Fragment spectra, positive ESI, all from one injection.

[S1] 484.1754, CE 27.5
* m=290.0809;h=10 C18H12NO3+ (loss of C11H14O3)
* m=302.0811;h=3
* m=304.0597;h=9 C18H10NO4+ (loss of C11H16O2)
* m=318.0757;h=14 C19H12NO4+ (loss of C10H14O2)
* m=319.0837;h=54 C19H13NO4+•
* m=334.1072;h=100 C20H16NO4+ (loss of C9H10O2)
* m=484.1782;h=29 C29H26NO6+ (precursor)
C29H26NO6+; most likely C29H25NO6 as [M+H]+. No structure assigned. Class: Benzophenanthridine alkaloids.

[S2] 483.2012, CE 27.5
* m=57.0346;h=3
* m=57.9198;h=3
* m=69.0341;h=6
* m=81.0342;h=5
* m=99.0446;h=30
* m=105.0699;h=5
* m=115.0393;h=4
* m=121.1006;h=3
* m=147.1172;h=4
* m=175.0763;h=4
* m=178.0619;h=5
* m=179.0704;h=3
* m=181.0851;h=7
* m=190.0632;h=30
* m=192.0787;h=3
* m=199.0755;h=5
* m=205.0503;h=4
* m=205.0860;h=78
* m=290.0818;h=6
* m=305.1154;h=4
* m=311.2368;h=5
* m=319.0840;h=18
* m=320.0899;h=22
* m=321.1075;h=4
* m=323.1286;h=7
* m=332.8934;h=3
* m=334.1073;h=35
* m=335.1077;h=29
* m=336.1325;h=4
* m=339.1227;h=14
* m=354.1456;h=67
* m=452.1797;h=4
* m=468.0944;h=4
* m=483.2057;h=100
By mass alone: 115.0393 C5H7O3+, 105.0699 C8H9+, 99.0446 C5H7O2+, 81.0342 C5H5O+, 69.0341 C4H5O+.

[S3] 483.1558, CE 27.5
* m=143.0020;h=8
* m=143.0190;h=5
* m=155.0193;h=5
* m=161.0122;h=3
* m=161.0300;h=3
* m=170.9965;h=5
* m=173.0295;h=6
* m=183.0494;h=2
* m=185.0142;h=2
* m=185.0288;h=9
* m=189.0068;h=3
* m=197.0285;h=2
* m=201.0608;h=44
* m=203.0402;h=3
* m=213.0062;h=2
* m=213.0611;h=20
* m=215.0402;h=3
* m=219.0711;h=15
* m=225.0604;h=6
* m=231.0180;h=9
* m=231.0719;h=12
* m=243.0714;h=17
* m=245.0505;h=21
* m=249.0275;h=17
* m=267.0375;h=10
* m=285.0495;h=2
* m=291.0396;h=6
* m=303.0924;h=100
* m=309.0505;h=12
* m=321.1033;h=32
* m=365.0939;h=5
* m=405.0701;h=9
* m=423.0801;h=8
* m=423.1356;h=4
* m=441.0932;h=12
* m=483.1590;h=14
Reads as calcium adduct ion (CaC16H33N3O9S+).

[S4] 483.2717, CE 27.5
* m=55.0552;h=15 C4H7+
* m=57.0344;h=6 C3H5O+
* m=57.0708;h=12 C4H9+
* m=67.0553;h=7 C5H7+
* m=69.0708;h=30 C5H9+
* m=71.0864;h=9 C5H11+
* m=79.0551;h=1
* m=81.0706;h=8 C6H9+
* m=83.0863;h=28 C6H11+
* m=85.1021;h=4
* m=93.0707;h=5 C7H9+
* m=95.0861;h=9 C7H11+
* m=97.0658;h=4
* m=97.1017;h=24 C7H13+
* m=98.9847;h=31 H4O4P+
* m=107.0867;h=4
* m=109.1019;h=5 C8H13+
* m=111.1175;h=6 C8H15+
* m=119.0863;h=1
* m=121.1019;h=7 C9H13+
* m=123.0815;h=1
* m=125.0960;h=1
* m=135.1173;h=4 C10H15+
* m=148.9981;h=5
* m=155.0105;h=35 C3H8O5P+
* m=157.1023;h=1
* m=173.0214;h=4
* m=195.1180;h=1
* m=229.0474;h=3
* m=237.2230;h=2
* m=296.2599;h=4
* m=311.2581;h=100 C19H35O3+ (loss of C3H9O6P)
* m=312.2885;h=1
* m=391.2245;h=2
* m=447.2516;h=26 C22H40O7P+ (loss of 2 H2O)
* m=447.3163;h=2
C22H44O9P+; most likely C22H43O9P as [M+H]+. No structure assigned. Class: Glycerophospholipids.

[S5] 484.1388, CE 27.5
* m=292.0965;h=5 C18H14NO3+ (loss of C10H8O4)
* m=320.0917;h=100 C19H14NO4+ (loss of C9H8O3)
* m=484.1394;h=2 C28H22NO7+ (precursor)
Best ion formula, uncertain: C28H22NO7+.

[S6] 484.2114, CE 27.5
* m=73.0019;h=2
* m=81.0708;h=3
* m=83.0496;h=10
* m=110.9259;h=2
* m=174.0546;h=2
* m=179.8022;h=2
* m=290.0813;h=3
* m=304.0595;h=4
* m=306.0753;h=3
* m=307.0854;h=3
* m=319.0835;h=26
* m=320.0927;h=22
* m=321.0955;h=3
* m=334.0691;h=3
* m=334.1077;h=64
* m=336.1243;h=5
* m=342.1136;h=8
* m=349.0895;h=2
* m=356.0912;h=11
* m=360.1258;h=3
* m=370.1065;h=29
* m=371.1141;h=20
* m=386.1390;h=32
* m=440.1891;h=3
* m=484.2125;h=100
Formula candidates: C30H30NO5+ (score 0.75, explains 84%); C22H34N3O7S+ (score 0.24, explains 89%). The first would be C30H29NO5 as [M+H]+. Under C30H30NO5+: fragments: 386.1390 C24H20NO4+, 370.1065 C23H16NO4+, 356.0912 C22H14NO4+, 342.1136 C22H16NO3+, 336.1243 C20H18NO4+, 334.1077 C20H16NO4+, 320.0927 C19H14NO4+, 306.0753 C18H12NO4+, 304.0595 C18H10NO4+, 290.0813 C18H12NO3+, 83.0496 C5H7O+, 81.0708 C6H9+.

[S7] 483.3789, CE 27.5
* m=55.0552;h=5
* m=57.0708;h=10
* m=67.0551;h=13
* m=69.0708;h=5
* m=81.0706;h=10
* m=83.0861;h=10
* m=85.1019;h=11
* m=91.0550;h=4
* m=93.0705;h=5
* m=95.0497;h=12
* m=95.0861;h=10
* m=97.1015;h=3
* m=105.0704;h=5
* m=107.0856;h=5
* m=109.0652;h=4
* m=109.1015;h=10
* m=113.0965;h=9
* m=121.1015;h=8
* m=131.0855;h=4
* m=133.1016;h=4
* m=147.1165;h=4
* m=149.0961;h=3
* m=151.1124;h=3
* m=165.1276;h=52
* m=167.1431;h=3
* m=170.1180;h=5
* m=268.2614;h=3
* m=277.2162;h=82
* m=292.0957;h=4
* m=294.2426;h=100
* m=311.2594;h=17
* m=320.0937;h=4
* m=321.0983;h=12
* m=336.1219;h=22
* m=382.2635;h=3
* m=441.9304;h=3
Formula candidates: C27H51N2O5+ (score 0.55, explains 74%). Under C27H51N2O5+: fragment formulas: 311.2594 C19H35O3+, 294.2426 C18H32NO2+, 277.2162 C18H29O2+, 170.1180 C9H16NO2+, 165.1276 C11H17O+, 147.1165 C11H15+, 133.1016 C10H13+, 121.1015 C9H13+, 113.0965 C7H13O+, 109.1015 C8H13+, 107.0856 C8H11+, 105.0704 C8H9+, 95.0861 C7H11+, 95.0497 C6H7O+, 93.0705 C7H9+, 85.1019 C6H13+, 83.0861 C6H11+, 81.0706 C6H9+, 69.0708 C5H9+, 67.0551 C5H7+, 57.0708 C4H9+, 55.0552 C4H7+.

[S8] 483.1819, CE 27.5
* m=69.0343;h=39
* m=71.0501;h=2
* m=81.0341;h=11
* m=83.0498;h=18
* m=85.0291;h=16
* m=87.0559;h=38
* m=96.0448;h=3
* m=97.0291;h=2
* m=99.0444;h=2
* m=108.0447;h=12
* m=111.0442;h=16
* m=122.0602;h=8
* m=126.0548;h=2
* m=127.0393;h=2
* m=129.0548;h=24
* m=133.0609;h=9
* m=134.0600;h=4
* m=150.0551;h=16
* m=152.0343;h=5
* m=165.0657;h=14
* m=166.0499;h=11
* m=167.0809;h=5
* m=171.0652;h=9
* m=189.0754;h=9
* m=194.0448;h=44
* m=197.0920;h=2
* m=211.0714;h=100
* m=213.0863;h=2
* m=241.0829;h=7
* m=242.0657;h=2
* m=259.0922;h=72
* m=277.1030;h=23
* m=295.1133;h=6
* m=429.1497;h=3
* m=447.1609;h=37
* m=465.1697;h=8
Neutral losses: 2 H2O to 447.1609. By mass alone: 129.0548 C6H9O3+, 122.0602 C7H8NO+, 111.0442 C6H7O2+, 108.0447 C6H6NO+, 87.0559 C3H7N2O+, 85.0291 C4H5O2+, 83.0498 C5H7O+, 81.0341 C5H5O+.

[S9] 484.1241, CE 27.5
* m=58.9188;h=5
* m=91.0547;h=6 C7H7+
* m=93.0035;h=4
* m=119.0491;h=4 C8H7O+
* m=137.0591;h=4
* m=149.0594;h=19 C9H9O2+
* m=169.8815;h=4
* m=174.0541;h=5
* m=292.0974;h=9 C18H14NO3+ (loss of C6H8O7)
* m=305.0697;h=16 C18H11NO4+•
* m=320.0916;h=88 C19H14NO4+ (loss of C5H8O6)
* m=321.0957;h=94
* m=334.1074;h=20 C20H16NO4+ (loss of C4H6O6)
* m=336.1232;h=59 C20H18NO4+ (loss of C4H4O6)
* m=337.1269;h=5
* m=338.1018;h=81 C19H16NO5+ (loss of C5H6O5)
* m=338.1388;h=21 C20H20NO4+ (loss of C4H2O6)
* m=347.0787;h=8
* m=361.0945;h=5
* m=362.1038;h=4 C21H16NO5+ (loss of C3H6O5)
* m=366.0966;h=100 C20H16NO6+ (loss of C4H6O4)
* m=408.1065;h=6 C22H18NO7+ (loss of C2H4O3)
* m=409.1158;h=45 C22H19NO7+•
* m=422.1218;h=30
* m=426.0105;h=4
* m=434.0841;h=19
* m=440.1345;h=77 C23H22NO8+ (loss of CO2)
* m=452.1338;h=5
* m=466.1138;h=80 C24H20NO9+ (loss of H2O)
* m=484.1291;h=32 C24H22NO10+ (precursor)
Best ion formula, uncertain: C24H22NO10+.

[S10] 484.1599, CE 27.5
* m=67.0551;h=1
* m=99.0444;h=2
* m=100.0473;h=1
* m=112.8418;h=1
* m=121.0649;h=2
* m=123.9802;h=1
* m=220.1598;h=1
* m=239.1625;h=1
* m=258.1425;h=1
* m=284.0915;h=2
* m=296.0922;h=5 C17H14NO4+ (loss of C8H12O5)
* m=309.0990;h=3
* m=310.0708;h=2
* m=310.1054;h=2
* m=320.0920;h=2
* m=322.0703;h=1
* m=322.1065;h=1
* m=325.0948;h=1
* m=326.1026;h=5 C18H16NO5+ (loss of C7H10O4)
* m=339.0731;h=5
* m=340.0814;h=73 C18H14NO6+ (loss of C7H12O3)
* m=340.1171;h=5 C19H18NO5+ (loss of C6H8O4)
* m=346.1930;h=1
* m=350.1029;h=2
* m=354.0970;h=22 C19H16NO6+ (loss of C6H10O3)
* m=355.1048;h=37 C19H17NO6+•
* m=362.1382;h=1
* m=371.2405;h=1
* m=396.1080;h=2
* m=484.1593;h=100 C25H26NO9+ (precursor)
Best ion formula, uncertain: C25H26NO9+.
Candidates for C25H25NO9 [M+H]+, with the chance of each: Amrubicin, CC(=O)C1(N)Cc2c(O)c3c(c(O)c2C(OC2CC(O)C(O)CO2)C1)C(=O)c1ccccc1C3=O 0.49; none of these 0.51

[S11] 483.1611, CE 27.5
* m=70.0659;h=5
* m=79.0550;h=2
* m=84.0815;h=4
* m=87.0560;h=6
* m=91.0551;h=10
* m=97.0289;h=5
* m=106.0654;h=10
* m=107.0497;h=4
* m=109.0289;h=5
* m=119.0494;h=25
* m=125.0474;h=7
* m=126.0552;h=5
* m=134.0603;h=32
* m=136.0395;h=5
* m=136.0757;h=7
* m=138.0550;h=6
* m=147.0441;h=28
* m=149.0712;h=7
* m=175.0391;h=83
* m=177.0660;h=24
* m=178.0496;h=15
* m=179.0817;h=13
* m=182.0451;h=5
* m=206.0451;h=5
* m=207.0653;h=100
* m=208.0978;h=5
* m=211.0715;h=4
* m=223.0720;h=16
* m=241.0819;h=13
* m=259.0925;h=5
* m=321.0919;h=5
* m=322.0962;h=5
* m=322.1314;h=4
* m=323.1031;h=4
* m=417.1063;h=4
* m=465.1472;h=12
Formula candidates: C21H27N2O11+ (score 0.86, explains 92%). The first would be C21H26N2O11 as [M+H]+. Under C21H27N2O11+: fragments: 323.1031 C18H15N2O4+, 321.0919 C11H17N2O9+, 259.0925 C10H15N2O6+, 241.0819 C10H13N2O5+, 223.0720 C10H11N2O4+, 211.0715 C9H11N2O4+, 208.0978 C11H14NO3+, 207.0653 C11H11O4+, 206.0451 C10H8NO4+, 182.0451 C8H8NO4+, 179.0817 C9H11N2O2+, 178.0496 C9H8NO3+, 177.0660 C9H9N2O2+, 175.0391 C10H7O3+, 149.0712 C8H9N2O+, 147.0441 C9H7O2+, 138.0550 C7H8NO2+, 136.0757 C8H10NO+, 136.0395 C7H6NO2+, 134.0603 C8H8NO+, 126.0552 C6H8NO2+, 119.0494 C8H7O+, 109.0289 C6H5O2+, 107.0497 C7H7O+, 106.0654 C7H8N+, 97.0289 C5H5O2+, 91.0551 C7H7+, 87.0560 C3H7N2O+, 84.0815 C5H10N+, 70.0659 C4H8N+.

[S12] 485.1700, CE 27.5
* m=53.0215;h=1
* m=99.8996;h=1
* m=121.0651;h=20 C8H9O+
* m=139.0442;h=1
* m=165.0539;h=1
* m=174.0556;h=2 C10H8NO2+
* m=174.7969;h=1
* m=192.0657;h=8 C10H10NO3+
* m=262.0872;h=2 C17H12NO2+
* m=276.0682;h=1
* m=278.0830;h=1
* m=290.0480;h=2
* m=290.0818;h=5 C18H12NO3+ (loss of C10H13NO3)
* m=291.0889;h=17 C18H13NO3+•
* m=292.0618;h=1
* m=292.0967;h=4 C18H14NO3+ (loss of C10H11NO3)
* m=305.0675;h=9 C18H11NO4+•
* m=306.0755;h=12 C18H12NO4+ (loss of C10H13NO2)
* m=307.0844;h=13 C18H13NO4+•
* m=318.0408;h=12
* m=319.0834;h=2
* m=320.0924;h=4 C19H14NO4+ (loss of C9H11NO2)
* m=322.1069;h=25 C19H16NO4+ (loss of C9H9NO2)
* m=333.0626;h=28 C19H11NO5+•
* m=334.0719;h=4 C19H12NO5+ (loss of C9H13NO)
* m=334.1089;h=4 C20H16NO4+ (loss of C8H9NO2)
* m=348.0866;h=35 C20H14NO5+ (loss of C8H11NO)
* m=364.7066;h=1
* m=365.1154;h=8
* m=485.1725;h=100 C28H25N2O6+ (precursor)
C28H25N2O6+; most likely C28H24N2O6 as [M+H]+. No structure assigned.
Candidates for C28H24N2O6 [M+H]+, with the chance of each: COc1ccc(CNC(=O)Cn2c3c(c4ccc(OC)c(OC)c4c2=O)C(=O)c2ccccc2-3)cc1 0.14; none of these 0.86

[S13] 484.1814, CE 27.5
* m=69.0344;h=5 C4H5O+
* m=81.0343;h=6 C5H5O+
* m=85.0291;h=8 C4H5O2+
* m=97.0289;h=4
* m=99.0446;h=28 C5H7O2+
* m=109.0290;h=2
* m=127.0394;h=3
* m=137.0602;h=3
* m=142.0654;h=3
* m=160.0758;h=11 C10H10NO+
* m=161.0603;h=3
* m=163.0759;h=2
* m=164.0705;h=100 C9H10NO2+
* m=178.0866;h=1
* m=189.0548;h=2
* m=195.0658;h=4 C10H11O4+
* m=206.0818;h=1
* m=224.0918;h=19 C11H14NO4+
* m=322.1282;h=3
* m=424.1586;h=8
* m=484.1816;h=54 C22H30NO11+ (precursor)
C22H30NO11+; most likely C22H29NO11 as [M+H]+. No structure assigned.

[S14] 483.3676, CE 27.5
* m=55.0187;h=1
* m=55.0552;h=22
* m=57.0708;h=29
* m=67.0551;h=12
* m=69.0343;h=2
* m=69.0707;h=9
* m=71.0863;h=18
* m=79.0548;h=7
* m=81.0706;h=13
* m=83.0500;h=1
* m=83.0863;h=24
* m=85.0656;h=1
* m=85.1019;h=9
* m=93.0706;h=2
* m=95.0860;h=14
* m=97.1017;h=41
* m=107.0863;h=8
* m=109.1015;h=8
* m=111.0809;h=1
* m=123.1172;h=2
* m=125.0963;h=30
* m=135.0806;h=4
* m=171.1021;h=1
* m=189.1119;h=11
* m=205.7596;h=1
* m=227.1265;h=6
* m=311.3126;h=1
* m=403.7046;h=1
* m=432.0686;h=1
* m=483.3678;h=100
By mass alone: 135.0806 C9H11O+, 125.0963 C8H13O+, 109.1015 C8H13+, 97.1017 C7H13+, 95.0860 C7H11+, 85.1019 C6H13+, 83.0863 C6H11+, 81.0706 C6H9+, 79.0548 C6H7+.

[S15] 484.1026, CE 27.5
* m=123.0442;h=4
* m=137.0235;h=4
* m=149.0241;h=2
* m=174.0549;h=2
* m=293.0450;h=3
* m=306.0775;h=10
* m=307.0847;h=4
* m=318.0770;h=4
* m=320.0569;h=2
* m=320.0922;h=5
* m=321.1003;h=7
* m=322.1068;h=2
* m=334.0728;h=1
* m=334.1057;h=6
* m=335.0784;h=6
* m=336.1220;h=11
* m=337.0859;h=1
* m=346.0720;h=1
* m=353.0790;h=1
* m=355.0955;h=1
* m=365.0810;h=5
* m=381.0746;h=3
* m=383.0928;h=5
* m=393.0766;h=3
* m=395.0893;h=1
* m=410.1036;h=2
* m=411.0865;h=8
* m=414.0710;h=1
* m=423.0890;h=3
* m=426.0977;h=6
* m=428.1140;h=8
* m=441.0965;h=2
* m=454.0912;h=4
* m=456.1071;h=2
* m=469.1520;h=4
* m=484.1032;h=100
Neutral losses: CO to 456.1071, CH2O to 454.0912, HNCO to 441.0965, C2H2O3 to 410.1036. By mass alone: 123.0442 C7H7O2+.

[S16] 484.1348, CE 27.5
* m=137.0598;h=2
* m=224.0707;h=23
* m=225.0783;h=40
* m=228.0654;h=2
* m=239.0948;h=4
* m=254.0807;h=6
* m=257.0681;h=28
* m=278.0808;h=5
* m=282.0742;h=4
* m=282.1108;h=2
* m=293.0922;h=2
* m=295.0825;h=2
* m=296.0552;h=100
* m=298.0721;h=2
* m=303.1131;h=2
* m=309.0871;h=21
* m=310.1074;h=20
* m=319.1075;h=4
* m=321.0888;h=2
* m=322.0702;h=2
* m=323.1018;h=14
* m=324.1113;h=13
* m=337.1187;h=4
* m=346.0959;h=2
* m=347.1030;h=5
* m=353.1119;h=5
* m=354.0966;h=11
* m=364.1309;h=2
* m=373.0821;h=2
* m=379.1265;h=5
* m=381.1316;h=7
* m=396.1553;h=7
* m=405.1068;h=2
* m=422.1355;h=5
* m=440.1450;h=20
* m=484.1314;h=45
Formula candidates: C23H22N3O9+ (score 0.28, explains 100%). Neutral losses: CO2 to 440.1450.

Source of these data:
Study organism: Coptis chinensis
MS platform: Q Exactive
Study: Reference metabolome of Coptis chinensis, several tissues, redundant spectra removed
